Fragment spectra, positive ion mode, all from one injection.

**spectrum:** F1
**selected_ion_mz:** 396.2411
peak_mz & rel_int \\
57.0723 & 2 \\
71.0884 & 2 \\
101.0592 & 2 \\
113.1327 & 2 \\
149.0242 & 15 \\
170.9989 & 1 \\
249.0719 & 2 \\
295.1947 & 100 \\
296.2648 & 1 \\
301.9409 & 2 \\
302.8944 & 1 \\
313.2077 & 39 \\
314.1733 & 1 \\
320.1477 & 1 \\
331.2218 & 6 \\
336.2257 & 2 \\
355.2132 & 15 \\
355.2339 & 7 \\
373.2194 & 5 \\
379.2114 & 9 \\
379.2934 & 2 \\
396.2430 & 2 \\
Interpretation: Formula candidates: C18H38NO6S+, score 0.36. Retention time: 2.3 min.

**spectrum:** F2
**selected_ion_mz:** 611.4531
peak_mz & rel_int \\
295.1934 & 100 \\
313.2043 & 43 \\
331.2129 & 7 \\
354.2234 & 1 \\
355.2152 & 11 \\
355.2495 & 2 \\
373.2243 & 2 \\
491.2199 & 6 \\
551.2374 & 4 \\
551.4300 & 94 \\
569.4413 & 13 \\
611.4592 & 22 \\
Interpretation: Mass differences fit C2H2O to 569.4413, C2H4O2 to 551.4300. Retention time: 2.3 min.

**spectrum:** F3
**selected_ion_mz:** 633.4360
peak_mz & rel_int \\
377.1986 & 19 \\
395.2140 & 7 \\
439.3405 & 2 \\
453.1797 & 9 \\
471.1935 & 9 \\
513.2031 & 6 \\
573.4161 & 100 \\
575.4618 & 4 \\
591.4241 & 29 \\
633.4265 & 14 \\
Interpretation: Mass differences fit C2H2O to 591.4241, C2H4O2 to 573.4161. Retention time: 2.3 min.

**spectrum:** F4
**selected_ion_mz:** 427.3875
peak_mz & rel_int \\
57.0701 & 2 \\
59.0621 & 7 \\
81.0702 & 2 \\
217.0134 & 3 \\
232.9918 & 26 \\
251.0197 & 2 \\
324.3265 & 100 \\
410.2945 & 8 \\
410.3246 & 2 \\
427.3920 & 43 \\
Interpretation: Formula candidates: C25H51N2O3+, score 0.50. If right, neutral C25H50N2O3, [M+H]+. Retention time: 2.3 min.

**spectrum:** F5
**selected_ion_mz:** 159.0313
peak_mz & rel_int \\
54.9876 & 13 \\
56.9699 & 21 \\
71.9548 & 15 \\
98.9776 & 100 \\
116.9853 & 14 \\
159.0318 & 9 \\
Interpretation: Reads as inorganic or metal-containing ion. (p = 0.80). Retention time: 2.4 min.

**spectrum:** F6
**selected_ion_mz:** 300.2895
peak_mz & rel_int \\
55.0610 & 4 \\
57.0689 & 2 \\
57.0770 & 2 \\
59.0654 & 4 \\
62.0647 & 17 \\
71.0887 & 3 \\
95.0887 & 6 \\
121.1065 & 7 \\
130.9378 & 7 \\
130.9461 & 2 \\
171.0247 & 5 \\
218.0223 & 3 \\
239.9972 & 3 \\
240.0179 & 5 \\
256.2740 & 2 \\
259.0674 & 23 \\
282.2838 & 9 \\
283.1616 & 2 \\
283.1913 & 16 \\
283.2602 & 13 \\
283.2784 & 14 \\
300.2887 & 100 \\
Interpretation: Ion formula C18H38NO2+; adduct and structure open. Retention time: 2.4 min.

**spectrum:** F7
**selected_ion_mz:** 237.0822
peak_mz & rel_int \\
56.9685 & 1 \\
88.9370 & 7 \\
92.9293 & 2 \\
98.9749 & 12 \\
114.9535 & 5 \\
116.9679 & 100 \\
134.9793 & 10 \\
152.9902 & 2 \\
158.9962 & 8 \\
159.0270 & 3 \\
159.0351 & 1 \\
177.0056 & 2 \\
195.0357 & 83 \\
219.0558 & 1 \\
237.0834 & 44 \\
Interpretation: Reads as calcium adduct ion (CaC8H21O3S+). (p = 0.93). Retention time: 2.4 min.

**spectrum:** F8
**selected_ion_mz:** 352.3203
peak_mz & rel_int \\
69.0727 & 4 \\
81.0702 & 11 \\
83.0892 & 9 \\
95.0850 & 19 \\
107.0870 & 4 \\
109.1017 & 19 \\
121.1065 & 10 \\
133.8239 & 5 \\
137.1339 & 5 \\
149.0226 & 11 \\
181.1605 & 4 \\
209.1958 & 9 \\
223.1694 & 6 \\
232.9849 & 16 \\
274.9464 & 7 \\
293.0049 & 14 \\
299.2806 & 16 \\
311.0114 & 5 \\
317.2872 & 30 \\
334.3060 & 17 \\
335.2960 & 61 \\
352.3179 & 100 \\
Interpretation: Fragments with one fitting formula: 109.1017 C8H13+, 95.0850 C7H11+, 81.0702 C6H9+. Retention time: 2.4 min.

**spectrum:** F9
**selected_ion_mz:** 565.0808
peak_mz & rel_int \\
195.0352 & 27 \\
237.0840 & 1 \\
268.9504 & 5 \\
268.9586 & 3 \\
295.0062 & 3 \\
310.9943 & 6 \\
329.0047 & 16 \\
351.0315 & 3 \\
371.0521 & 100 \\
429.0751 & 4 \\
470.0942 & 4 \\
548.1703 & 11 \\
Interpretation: Formula candidates: C16H27N2O16P2+, score 0.10. Retention time: 2.4 min.

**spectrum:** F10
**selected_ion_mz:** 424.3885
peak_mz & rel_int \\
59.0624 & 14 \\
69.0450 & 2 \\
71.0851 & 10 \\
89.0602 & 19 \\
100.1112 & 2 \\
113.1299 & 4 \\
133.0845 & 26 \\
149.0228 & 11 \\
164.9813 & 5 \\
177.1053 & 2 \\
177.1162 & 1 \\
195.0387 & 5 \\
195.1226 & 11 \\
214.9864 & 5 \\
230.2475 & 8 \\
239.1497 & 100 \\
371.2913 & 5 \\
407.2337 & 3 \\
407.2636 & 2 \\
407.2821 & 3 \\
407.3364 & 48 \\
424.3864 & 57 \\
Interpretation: Fragments with one fitting formula: 89.0602 C4H9O2+, 71.0851 C5H11+. Possible markers: 89.0602 (polyethylene glycol unit). Retention time: 2.5 min.

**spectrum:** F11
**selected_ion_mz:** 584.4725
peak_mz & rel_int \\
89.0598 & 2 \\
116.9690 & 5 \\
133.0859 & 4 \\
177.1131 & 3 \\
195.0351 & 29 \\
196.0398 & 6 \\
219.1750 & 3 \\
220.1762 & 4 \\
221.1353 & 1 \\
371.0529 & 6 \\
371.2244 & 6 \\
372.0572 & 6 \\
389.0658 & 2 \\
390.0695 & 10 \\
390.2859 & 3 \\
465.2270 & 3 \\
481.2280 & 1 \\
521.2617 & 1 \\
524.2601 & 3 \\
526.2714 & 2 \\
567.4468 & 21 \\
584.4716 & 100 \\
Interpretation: Mass differences fit NH3 to 567.4468. Tentative composition C30H66NO9+. The call may need more than this one scan. Retention time: 2.5 min.

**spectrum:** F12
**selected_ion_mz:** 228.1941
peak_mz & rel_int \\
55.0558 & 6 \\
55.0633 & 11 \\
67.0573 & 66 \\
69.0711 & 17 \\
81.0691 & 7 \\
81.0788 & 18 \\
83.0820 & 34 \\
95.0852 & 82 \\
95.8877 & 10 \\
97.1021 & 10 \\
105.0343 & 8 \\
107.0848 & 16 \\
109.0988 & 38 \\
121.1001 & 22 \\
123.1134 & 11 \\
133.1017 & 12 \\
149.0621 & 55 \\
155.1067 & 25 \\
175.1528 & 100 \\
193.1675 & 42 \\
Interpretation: Fragments with one fitting formula: 155.1067 C9H15O2+, 95.0852 C7H11+, 81.0691 C6H9+. Retention time: 2.5 min.

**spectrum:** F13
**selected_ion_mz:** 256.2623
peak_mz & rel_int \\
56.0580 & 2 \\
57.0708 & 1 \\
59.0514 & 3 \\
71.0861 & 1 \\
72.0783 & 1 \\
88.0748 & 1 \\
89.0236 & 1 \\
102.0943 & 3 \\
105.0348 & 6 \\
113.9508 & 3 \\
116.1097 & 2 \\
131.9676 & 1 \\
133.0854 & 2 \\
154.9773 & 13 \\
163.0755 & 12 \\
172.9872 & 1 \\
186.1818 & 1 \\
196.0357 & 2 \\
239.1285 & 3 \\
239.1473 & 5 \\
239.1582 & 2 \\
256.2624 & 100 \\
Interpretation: Tentative composition C16H34NO+. The call may need more than this one scan. Retention time: 2.5 min.

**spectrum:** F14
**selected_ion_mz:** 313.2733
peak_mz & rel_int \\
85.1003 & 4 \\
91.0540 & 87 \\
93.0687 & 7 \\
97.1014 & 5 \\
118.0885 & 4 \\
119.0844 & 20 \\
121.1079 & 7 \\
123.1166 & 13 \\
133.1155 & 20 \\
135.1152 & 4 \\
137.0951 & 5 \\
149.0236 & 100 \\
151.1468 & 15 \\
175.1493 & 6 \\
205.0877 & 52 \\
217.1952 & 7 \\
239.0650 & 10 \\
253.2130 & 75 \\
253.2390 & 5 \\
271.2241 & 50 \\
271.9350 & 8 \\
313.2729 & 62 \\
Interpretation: Tentative composition C19H37O3+. May be an in-source fragment. Retention time: 2.6 min.

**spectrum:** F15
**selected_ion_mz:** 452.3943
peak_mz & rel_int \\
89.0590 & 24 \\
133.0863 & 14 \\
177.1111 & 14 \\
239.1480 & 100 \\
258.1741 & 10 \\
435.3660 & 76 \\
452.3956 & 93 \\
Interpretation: [M+NH4]+ of C24H50O6; a weak lead is CCCCCCCCCCCCCCOCCOCCOCCOCCOCCO or something close to it. Likely class: Organooxygen compounds. (p = 0.62). Retention time: 2.6 min.
Candidates for C24H50O6 [M+NH4]+, with the chance of each: CCCCCCCCCCCCCCOCCOCCOCCOCCOCCO (62%) | none of these (38%)

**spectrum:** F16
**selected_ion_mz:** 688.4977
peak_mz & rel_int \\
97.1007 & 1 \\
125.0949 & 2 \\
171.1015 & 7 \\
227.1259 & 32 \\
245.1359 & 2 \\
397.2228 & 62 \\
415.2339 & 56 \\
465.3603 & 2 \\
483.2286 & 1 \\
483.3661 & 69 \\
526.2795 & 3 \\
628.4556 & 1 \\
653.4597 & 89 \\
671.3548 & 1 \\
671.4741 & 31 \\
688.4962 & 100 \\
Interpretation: Mass differences fit NH3 to 671.4741, H2O + NH3 to 653.4597. Tentative composition C37H70NO10+. Retention time: 2.6 min.

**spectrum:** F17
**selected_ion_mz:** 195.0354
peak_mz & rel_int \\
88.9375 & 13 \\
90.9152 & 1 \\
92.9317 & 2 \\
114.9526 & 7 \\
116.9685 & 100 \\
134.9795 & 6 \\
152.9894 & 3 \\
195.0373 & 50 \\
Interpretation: Reads as inorganic or metal-containing ion. (p = 0.80). Retention time: 2.6 min.

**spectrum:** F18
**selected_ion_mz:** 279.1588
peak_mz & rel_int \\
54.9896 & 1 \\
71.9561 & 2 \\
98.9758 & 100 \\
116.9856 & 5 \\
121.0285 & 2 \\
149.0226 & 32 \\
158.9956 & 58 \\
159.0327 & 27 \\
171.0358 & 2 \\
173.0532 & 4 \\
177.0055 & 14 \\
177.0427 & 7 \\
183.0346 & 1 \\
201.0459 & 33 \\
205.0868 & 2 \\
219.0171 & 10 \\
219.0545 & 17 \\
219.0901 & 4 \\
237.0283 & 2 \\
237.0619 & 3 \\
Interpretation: Reads as calcium adduct ion (CaC10H27N2O4+). (p = 0.73). Retention time: 2.6 min.

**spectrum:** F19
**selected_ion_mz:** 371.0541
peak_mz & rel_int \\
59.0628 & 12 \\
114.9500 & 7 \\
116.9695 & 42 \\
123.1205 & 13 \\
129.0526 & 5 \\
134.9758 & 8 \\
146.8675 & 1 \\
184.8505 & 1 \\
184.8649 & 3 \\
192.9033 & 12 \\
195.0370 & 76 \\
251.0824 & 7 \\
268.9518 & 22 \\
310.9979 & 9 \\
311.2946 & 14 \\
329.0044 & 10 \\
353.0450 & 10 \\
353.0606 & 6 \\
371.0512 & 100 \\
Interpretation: Reads as metal adduct ion. (p = 0.78). Retention time: 2.6 min.

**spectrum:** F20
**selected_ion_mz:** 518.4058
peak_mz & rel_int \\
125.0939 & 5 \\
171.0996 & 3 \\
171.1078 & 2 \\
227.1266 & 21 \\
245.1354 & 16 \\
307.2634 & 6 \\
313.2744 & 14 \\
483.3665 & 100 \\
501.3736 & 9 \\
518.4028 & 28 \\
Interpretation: Tentative composition C28H56NO7+. Retention time: 2.6 min.

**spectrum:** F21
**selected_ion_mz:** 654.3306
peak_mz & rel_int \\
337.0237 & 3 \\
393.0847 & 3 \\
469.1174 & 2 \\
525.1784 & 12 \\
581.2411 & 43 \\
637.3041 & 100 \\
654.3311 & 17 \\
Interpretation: Mass differences fit NH3 to 637.3041. Tentatively CC(C)(C)c1ccc(OP2(=O)OCC3(CO2)COP(=O)(Oc2ccc(C(C)(C)C)cc2C(C)(C)C)OC3)c(C(C)(C)C)c1 (C33H50O8P2, [M+NH4]+). (p = 0.63). Retention time: 2.6 min.
Candidates for C33H50O8P2 [M+NH4]+, with the chance of each: CC(C)(C)c1ccc(OP2(=O)OCC3(CO2)COP(=O)(Oc2ccc(C(C)(C)C)cc2C(C)(C)C)OC3)c(C(C)(C)C)c1 (63%) | none of these (37%)

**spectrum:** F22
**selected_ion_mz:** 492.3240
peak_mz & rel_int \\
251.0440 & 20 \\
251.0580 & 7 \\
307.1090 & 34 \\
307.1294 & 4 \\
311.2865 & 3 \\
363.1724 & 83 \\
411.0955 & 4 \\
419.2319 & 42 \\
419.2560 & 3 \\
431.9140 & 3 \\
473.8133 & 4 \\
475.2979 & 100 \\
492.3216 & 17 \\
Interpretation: Mass differences fit NH3 to 475.2979. [M+NH4]+ of C28H43O4P, probably bis(2,4-ditert-butylphenyl) hydrogen phosphate, CC(C)(C)c1ccc(OP(=O)(O)Oc2ccc(C(C)(C)C)cc2C(C)(C)C)c(C(C)(C)C)c1. Likely class: Organic phosphoric acids and derivatives. (p = 0.73). Retention time: 2.7 min.
Candidates for C28H43O4P [M+NH4]+, with the chance of each: bis(2,4-ditert-butylphenyl) hydrogen phosphate, CC(C)(C)c1ccc(OP(=O)(O)Oc2ccc(C(C)(C)C)cc2C(C)(C)C)c(C(C)(C)C)c1 (73%) | none of these (27%)

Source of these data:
Species: Mus musculus
Method: positive ion mode
Material: Retina
Genotype: db/m control
Health: control
Title: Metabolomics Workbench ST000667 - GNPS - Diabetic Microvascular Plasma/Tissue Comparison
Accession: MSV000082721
